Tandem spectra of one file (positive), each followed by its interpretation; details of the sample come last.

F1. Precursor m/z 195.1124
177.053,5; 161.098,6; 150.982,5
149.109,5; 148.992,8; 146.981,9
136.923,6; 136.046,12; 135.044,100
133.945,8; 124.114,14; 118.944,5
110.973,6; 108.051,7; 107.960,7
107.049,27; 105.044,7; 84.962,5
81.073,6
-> The ion is C10H15N2O2+. This scan alone may not settle the call. Confidence 0.97. tR 336 s.
Peaks:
  m/z 135.044 C8H7O2+ (C2H8N2 lost)
  m/z 107.049 C7H7O+ (C3H8N2O lost)
  m/z 105.044 C6H5N2+ (C4H10O2 lost)
Structure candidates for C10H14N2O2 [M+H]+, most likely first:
  2-aminoethyl 4-(aminomethyl)benzoate, NCCOC(=O)c1ccc(CN)cc1 (0.05)
  N-(2-aminoethyl)-2-(4-hydroxyphenyl)acetamide, NCCNC(=O)Cc1ccc(O)cc1 (0.03)
  4-[(2-aminoethylamino)methyl]benzoic acid, NCCNCc1ccc(C(=O)O)cc1 (0.03)
  something else (0.89)

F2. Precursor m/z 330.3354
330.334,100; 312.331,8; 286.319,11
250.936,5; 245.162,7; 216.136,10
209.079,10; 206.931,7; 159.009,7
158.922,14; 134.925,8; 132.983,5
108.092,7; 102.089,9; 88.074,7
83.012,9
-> Tentative composition C20H44NO2+. This scan alone may not settle the call. tR 341 s.

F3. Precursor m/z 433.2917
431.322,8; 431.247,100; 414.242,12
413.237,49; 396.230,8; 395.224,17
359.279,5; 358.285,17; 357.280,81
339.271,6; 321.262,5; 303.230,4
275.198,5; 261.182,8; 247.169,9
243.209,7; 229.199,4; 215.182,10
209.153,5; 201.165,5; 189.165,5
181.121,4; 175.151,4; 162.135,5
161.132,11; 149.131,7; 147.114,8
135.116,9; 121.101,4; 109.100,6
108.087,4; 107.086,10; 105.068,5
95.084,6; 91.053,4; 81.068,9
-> The ion is C24H42NaO5+. This ion alone may not settle the call. Some main peaks are unassigned, so the spectrum may be mixed. tR 353 s.

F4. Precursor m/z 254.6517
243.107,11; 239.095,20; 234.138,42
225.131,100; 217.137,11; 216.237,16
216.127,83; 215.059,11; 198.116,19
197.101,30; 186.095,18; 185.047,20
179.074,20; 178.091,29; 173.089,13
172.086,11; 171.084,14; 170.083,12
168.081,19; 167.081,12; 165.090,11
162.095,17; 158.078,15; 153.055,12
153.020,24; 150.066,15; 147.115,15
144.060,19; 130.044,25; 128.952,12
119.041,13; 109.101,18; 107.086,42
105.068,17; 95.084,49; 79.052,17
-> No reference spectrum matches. No confident formula. tR 354 s.

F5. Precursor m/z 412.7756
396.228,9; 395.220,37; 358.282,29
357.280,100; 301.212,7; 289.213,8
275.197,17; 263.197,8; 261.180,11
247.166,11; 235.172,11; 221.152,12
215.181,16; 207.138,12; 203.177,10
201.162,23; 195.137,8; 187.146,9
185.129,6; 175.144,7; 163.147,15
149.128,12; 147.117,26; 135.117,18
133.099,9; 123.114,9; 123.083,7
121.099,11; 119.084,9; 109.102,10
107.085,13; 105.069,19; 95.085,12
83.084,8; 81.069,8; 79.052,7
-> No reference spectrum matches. No confident formula. Small ions: 163.147 C12H19+, 149.128 C6H17N2O2+, 147.117 C11H15+, 135.117 C10H15+, 119.084 C9H11+, 107.085 C8H11+, 105.069 C8H9+, 95.085 C7H11+, 81.069 C6H9+. tR 355 s.

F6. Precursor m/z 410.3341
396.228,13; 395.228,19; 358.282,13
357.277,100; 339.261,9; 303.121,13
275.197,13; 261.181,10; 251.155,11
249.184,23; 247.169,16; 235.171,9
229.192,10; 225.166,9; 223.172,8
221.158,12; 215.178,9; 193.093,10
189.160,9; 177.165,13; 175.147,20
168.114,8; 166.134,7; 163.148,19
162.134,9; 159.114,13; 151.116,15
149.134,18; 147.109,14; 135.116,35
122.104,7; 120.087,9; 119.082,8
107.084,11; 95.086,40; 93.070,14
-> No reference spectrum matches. No confident formula. Small ions: 163.148 C12H19+, 135.116 C10H15+, 107.084 C8H11+, 95.086 C7H11+, 93.070 C7H9+. tR 357 s.

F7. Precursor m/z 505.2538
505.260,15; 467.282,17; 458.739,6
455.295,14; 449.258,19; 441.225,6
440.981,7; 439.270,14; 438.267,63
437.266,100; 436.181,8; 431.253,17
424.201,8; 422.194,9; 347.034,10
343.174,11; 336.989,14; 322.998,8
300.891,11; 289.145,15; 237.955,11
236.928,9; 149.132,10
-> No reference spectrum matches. No confident formula. Mass differences fit C2H2O3 to 431.253. Small ions: 149.132 C11H17+. tR 360 s.

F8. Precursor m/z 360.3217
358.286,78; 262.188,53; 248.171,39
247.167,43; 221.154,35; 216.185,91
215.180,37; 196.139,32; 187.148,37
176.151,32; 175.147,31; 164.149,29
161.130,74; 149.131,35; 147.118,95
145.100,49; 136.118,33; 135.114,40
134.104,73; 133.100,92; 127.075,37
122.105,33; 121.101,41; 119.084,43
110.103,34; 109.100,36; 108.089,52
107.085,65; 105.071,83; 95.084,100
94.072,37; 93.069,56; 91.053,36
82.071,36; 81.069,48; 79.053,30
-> Tentative composition C22H43NNaO+. This ion alone may not settle the call. tR 360 s.

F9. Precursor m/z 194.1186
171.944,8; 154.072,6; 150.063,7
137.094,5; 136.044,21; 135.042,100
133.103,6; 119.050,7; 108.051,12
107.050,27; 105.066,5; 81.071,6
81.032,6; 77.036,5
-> The ion is C11H16NO2+. This scan alone may not settle the call. Confidence 0.93. tR 360 s.
Peaks:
  m/z 135.042 C8H7O2+ (C3H9N lost)
  m/z 107.050 C7H7O+ (C4H9NO lost)
Structure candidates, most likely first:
  (4-carboxyphenyl)methyl-trimethylazanium, C[N+](C)(C)Cc1ccc(C(=O)O)cc1 as [M]+ (0.11)
  2-phenyl-2-(trimethylazaniumyl)acetate, C[N+](C)(C)C(C(=O)[O-])c1ccccc1 as [M+H]+ (0.03)
  C[N+](C)(C)CC(=O)c1ccc(O)cc1 as [M]+ (in silico) (0.03)
  something else (0.83)

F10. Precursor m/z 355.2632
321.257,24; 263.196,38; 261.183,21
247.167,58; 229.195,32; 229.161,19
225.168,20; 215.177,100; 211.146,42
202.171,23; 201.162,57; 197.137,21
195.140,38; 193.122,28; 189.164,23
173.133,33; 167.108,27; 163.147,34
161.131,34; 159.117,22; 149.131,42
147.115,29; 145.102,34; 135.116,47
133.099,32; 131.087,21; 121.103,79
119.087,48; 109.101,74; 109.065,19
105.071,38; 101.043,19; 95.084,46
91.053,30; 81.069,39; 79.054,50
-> The ion is C24H35O2+. tR 364 s.

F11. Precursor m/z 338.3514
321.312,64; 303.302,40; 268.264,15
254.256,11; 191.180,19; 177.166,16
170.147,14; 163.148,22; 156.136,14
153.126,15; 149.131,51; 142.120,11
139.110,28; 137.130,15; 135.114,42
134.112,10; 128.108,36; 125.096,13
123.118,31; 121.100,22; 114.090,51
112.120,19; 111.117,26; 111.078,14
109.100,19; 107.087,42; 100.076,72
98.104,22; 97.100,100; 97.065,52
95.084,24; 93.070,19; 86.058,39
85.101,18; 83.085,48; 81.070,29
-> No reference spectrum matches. No confident formula. Small ions: 125.096 C8H13O+, 121.100 C9H13+, 111.117 C8H15+, 109.100 C8H13+, 100.076 C5H10NO+, 97.100 C7H13+, 97.065 C6H9O+, 95.084 C7H11+, 93.070 C7H9+, 85.101 C6H13+, 83.085 C6H11+, 81.070 C6H9+. tR 376 s.

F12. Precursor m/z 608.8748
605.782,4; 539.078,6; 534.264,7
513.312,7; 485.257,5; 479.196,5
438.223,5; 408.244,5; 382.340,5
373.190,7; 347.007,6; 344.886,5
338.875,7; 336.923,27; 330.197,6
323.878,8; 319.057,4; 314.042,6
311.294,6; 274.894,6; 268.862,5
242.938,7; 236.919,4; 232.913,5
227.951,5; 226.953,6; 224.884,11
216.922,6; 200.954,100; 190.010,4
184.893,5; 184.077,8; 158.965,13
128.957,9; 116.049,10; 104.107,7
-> Likely inorganic or metal-containing ion. This scan alone may not settle the call. Confidence 0.78. tR 382 s.

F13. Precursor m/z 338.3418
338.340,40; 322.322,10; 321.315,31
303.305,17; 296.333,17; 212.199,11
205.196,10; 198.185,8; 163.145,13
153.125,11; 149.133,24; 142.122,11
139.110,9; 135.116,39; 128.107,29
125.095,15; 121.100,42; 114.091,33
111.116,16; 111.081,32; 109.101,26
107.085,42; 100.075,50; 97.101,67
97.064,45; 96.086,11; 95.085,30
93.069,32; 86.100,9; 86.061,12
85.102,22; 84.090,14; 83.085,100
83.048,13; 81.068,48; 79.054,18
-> Ion C22H44NO+, likely [M+H]+ of C22H43NO; structure open. Class: Fatty Acyls. Confidence 0.96. tR 387 s.
Peaks:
  m/z 338.340 precursor
  m/z 321.315 C22H41O+ (NH3 lost)
  m/z 212.199 C13H26NO+
  m/z 198.185 C12H24NO+
  m/z 142.122 C8H16NO+
  m/z 139.110 C9H15O+
  m/z 135.116 C10H15+
  m/z 128.107 C7H14NO+
  m/z 125.095 C8H13O+
  m/z 121.100 C9H13+
  m/z 114.091 C6H12NO+
  m/z 111.116 C8H15+
  m/z 111.081 C7H11O+
  m/z 109.101 C8H13+
  m/z 107.085 C8H11+
  m/z 100.075 C5H10NO+
  m/z 97.101 C7H13+
  m/z 97.064 C6H9O+
  m/z 95.085 C7H11+
  m/z 93.069 C7H9+
  m/z 85.102 C6H13+
  m/z 83.085 C6H11+
  m/z 79.054 C6H7+

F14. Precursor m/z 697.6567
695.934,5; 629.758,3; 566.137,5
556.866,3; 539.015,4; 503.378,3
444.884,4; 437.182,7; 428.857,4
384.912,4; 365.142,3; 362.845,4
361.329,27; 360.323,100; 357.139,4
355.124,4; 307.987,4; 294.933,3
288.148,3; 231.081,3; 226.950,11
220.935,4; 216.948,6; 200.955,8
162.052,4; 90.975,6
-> The ion is C44H86N2NaO2+. This scan alone may not settle the call. Confidence 0.94. tR 387 s.

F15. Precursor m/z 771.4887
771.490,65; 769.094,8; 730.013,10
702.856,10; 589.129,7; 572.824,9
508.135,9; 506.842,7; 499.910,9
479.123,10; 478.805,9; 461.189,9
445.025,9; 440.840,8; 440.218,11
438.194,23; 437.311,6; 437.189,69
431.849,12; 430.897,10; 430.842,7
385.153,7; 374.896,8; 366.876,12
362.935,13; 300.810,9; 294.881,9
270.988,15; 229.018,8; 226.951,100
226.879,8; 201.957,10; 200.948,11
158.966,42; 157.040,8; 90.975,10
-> Tentative composition C40H72N2O10P+. This scan alone may not settle the call. Some main peaks are unassigned, so the spectrum may be mixed. tR 393 s.

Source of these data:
Acquired on: maXis
Run type: medium control
Medium: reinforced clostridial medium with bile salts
Time: 72 h anaerobic incubation
Extract: methanol
Method: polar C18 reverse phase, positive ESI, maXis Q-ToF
Strain: Coprobacillus sp. 8_2_54BFAA
Title: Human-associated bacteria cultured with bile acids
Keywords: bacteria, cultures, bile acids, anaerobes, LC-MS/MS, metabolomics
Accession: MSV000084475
